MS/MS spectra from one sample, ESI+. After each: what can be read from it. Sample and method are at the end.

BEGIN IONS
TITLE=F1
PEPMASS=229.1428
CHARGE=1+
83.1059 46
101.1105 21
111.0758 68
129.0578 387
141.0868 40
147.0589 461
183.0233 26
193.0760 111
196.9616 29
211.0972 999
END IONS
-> The ion is C12H21O4+. This scan alone may not settle the call. Some main peaks are unassigned, so the spectrum may be mixed. tR 1.0 min.

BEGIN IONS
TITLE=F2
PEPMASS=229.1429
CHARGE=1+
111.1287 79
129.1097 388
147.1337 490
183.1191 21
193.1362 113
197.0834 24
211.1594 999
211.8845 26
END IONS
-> Best ion formula, uncertain: C12H21O4+. This scan alone may not settle the call. Some main peaks are unassigned, so the spectrum may be mixed. tR 1.0 min.

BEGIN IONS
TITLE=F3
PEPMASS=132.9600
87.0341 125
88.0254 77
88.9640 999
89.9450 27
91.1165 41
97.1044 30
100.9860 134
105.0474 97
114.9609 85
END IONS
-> Reads as inorganic or metal-containing ion. This scan alone may not settle the call. tR 1.0 min.

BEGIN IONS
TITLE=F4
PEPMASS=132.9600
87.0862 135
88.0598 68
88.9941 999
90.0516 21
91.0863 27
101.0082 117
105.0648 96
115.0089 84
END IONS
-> Reads as inorganic or metal-containing ion. This scan alone may not settle the call. tR 1.0 min.

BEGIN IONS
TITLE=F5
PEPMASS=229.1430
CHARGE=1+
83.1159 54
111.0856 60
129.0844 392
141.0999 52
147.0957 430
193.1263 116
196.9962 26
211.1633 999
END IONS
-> Best ion formula, uncertain: C12H21O4+. This scan alone may not settle the call. Some main peaks are unassigned, so the spectrum may be mixed. tR 1.0 min.

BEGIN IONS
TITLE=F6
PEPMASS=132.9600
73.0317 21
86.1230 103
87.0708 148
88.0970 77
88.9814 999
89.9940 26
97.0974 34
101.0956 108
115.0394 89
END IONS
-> Reads as inorganic or metal-containing ion. This scan alone may not settle the call. tR 1.0 min.

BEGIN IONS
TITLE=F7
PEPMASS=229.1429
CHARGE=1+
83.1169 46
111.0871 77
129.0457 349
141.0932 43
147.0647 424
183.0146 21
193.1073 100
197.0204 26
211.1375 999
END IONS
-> Best ion formula, uncertain: C12H21O4+. This scan alone may not settle the call. Some main peaks are unassigned, so the spectrum may be mixed. tR 1.0 min.

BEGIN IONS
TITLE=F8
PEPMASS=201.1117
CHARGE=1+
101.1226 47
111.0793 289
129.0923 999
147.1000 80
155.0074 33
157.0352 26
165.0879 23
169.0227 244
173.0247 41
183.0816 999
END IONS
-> Best ion formula, uncertain: C10H17O4+. This scan alone may not settle the call. tR 1.0 min.
Peak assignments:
  111.0793 C7H11O+ (C3H6O3 lost)
  129.0923 C7H13O2+ (C3H4O2 lost)
  147.1000 C7H15O3+ (C3H2O lost)

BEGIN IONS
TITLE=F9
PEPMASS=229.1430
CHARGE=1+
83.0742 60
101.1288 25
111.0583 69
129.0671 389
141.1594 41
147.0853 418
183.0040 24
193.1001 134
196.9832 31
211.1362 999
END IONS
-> Best ion formula, uncertain: C12H21O4+. This scan alone may not settle the call. tR 1.0 min.

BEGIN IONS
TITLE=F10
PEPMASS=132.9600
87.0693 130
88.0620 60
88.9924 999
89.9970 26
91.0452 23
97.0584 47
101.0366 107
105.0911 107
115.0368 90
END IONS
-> Reads as inorganic or metal-containing ion. This scan alone may not settle the call. tR 1.0 min.

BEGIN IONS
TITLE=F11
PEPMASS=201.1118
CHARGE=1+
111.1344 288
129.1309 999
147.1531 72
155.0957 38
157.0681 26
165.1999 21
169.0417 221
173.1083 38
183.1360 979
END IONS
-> Best ion formula, uncertain: C10H17O4+. This scan alone may not settle the call. Some main peaks are unassigned, so the spectrum may be mixed. tR 1.0 min.

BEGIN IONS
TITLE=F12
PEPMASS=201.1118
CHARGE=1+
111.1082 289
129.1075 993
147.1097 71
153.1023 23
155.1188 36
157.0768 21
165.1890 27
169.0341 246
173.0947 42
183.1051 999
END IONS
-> Best ion formula, uncertain: C10H17O4+. This scan alone may not settle the call. Some main peaks are unassigned, so the spectrum may be mixed. tR 1.1 min.

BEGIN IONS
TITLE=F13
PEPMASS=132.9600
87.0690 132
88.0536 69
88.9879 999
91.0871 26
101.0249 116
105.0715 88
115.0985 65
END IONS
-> Reads as inorganic or metal-containing ion. This scan alone may not settle the call. tR 1.1 min.

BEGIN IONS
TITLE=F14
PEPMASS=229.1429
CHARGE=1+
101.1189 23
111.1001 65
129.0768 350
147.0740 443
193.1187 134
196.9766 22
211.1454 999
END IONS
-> Best ion formula, uncertain: C12H21O4+. This scan alone may not settle the call. Some main peaks are unassigned, so the spectrum may be mixed. tR 1.1 min.

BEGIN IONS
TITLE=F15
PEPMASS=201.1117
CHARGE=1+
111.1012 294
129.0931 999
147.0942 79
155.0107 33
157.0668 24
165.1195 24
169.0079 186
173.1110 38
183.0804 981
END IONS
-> Best ion formula, uncertain: C10H17O4+. This scan alone may not settle the call. Some main peaks are unassigned, so the spectrum may be mixed. tR 1.1 min.

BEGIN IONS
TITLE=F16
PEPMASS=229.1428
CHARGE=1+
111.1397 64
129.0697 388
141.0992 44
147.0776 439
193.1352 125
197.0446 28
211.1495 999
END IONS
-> Best ion formula, uncertain: C12H21O4+. This scan alone may not settle the call. Some main peaks are unassigned, so the spectrum may be mixed. tR 1.1 min.

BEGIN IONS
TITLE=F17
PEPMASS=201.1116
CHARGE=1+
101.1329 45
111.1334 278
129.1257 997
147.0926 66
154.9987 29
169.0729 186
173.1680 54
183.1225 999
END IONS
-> Best ion formula, uncertain: C10H17O4+. This scan alone may not settle the call. Some main peaks are unassigned, so the spectrum may be mixed. tR 1.1 min.

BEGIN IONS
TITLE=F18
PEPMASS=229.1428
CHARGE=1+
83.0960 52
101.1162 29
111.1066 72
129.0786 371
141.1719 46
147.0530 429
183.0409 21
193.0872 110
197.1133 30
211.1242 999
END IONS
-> The ion is C12H21O4+. This scan alone may not settle the call. Some main peaks are unassigned, so the spectrum may be mixed. tR 1.1 min.

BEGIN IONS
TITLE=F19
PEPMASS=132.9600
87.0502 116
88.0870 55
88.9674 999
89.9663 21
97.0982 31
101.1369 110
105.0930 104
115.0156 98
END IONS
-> Reads as inorganic or metal-containing ion. This scan alone may not settle the call. tR 1.1 min.

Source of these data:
Organism: Homo sapiens
MS platform: LTQ Orbitrap Velos (Thermo Scientific)
Material: maternal plasma
Dataset: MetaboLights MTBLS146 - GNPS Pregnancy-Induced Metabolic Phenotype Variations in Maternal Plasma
